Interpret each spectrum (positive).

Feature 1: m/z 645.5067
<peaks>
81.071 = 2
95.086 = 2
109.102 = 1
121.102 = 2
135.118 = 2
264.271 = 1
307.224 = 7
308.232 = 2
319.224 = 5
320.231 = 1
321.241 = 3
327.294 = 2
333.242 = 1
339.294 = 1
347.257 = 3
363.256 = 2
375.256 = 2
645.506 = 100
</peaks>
Ion formula probably C38H70NaO6+. Eluted at 573 s.
Peak formulas, by exact mass: 645.506 precursor | 333.242 C21H33O3+ | 321.241 C18H34NaO3+ | 319.224 C18H32NaO3+ | 307.224 C17H32NaO3+ | 109.102 C8H13+ | 95.086 C7H11+ | 81.071 C6H9+

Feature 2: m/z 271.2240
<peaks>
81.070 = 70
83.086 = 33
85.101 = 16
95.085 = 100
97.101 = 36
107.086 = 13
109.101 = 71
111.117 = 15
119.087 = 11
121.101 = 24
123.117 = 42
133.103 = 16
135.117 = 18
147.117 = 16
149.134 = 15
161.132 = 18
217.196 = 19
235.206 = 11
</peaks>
Unassigned. Eluted at 571 s.

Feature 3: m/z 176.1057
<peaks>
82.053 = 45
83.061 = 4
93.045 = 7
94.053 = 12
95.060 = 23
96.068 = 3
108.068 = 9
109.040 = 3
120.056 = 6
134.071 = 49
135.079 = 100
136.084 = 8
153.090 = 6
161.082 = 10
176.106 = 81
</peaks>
Fragments with one fitting formula: 134.071 C7H8N3+, 120.056 C6H6N3+. Eluted at 573 s.

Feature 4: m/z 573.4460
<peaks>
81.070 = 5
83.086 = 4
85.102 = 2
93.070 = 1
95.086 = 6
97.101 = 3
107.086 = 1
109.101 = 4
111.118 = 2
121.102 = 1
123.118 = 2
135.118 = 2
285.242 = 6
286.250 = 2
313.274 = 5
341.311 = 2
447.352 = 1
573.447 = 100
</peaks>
Ion C34H62NaO5+, likely [M+Na]+ of C34H62O5; structure open. Eluted at 573 s.
Peak formulas, by exact mass: 573.447 precursor | 313.274 C19H37O3+ | 285.242 C17H33O3+ | 109.101 C8H13+ | 107.086 C8H11+ | 97.101 C7H13+ | 95.086 C7H11+ | 93.070 C7H9+ | 85.102 C6H13+ | 83.086 C6H11+ | 81.070 C6H9+

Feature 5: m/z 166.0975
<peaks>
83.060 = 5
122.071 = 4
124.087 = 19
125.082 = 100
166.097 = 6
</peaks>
Ion formula probably C8H12N3O+. The call may need more than this one scan. Eluted at 571 s.

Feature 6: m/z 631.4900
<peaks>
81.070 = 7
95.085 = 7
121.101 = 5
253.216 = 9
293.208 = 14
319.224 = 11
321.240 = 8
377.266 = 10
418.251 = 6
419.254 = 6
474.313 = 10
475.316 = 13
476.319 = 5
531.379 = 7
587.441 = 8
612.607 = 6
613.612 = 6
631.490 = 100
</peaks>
Ion formula probably C37H68NaO6+. Eluted at 570 s.
Peak formulas, by exact mass: 631.490 precursor | 377.266 C21H38NaO4+ | 321.240 C18H34NaO3+ | 319.224 C18H32NaO3+ | 293.208 C16H30NaO3+ | 253.216 C16H29O2+ | 95.085 C7H11+ | 81.070 C6H9+

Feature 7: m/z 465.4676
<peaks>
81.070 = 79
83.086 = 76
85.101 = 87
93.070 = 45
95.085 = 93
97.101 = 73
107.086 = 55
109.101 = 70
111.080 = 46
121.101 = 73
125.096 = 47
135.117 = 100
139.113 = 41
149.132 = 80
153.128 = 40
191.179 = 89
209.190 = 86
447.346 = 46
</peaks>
Ranked ion formulas (unconfirmed): C31H61O2+, score 0.68. If C31H61O2+: peaks explained: 209.190 C14H25O+, 191.179 C14H23+, 153.128 C10H17O+, 149.132 C11H17+, 135.117 C10H15+, 125.096 C8H13O+, 111.080 C7H11O+, 109.101 C8H13+, 107.086 C8H11+, 97.101 C7H13+, 95.085 C7H11+, 93.070 C7H9+, 85.101 C6H13+, 83.086 C6H11+, 81.070 C6H9+. Eluted at 572 s.

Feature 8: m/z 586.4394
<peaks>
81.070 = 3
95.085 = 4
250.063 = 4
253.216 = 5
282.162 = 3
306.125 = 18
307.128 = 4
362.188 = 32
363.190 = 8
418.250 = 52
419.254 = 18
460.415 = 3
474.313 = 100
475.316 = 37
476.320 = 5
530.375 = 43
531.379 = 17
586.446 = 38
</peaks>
Ion C36H61NO3P+, likely [M+H]+ of C36H60NO3P; structure open. Class: Benzene and substituted derivatives. Eluted at 571 s.
Chance of each structure for C36H60NO3P [M+H]+: 0.11 CCCCN(CCCC)P(=O)(Oc1ccc(C(C)(C)C)cc1C(C)(C)C)Oc1ccc(C(C)(C)C)cc1C(C)(C)C (in silico) | 0.03 CC(C)(C)c1cc(C(C)(C)C)c(OP(N)(=O)Oc2c(C(C)(C)C)cc(C(C)(C)C)cc2C(C)(C)C)c(C(C)(C)C)c1 (in silico) | 0.86 other
Peak formulas, by exact mass: 530.375 C32H53NO3P+ (C4H8 lost) | 474.313 C28H45NO3P+ (C8H16 lost) | 418.250 C24H37NO3P+ (C12H24 lost) | 362.188 C20H29NO3P+ | 306.125 C16H21NO3P+

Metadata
Listed for the study as a whole: Homo sapiens, Propionibacterium acnes
Mass spectrometer: Q Exactive
Preparation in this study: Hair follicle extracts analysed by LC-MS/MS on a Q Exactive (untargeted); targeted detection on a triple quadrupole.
Study: hair follicles propimycin detection
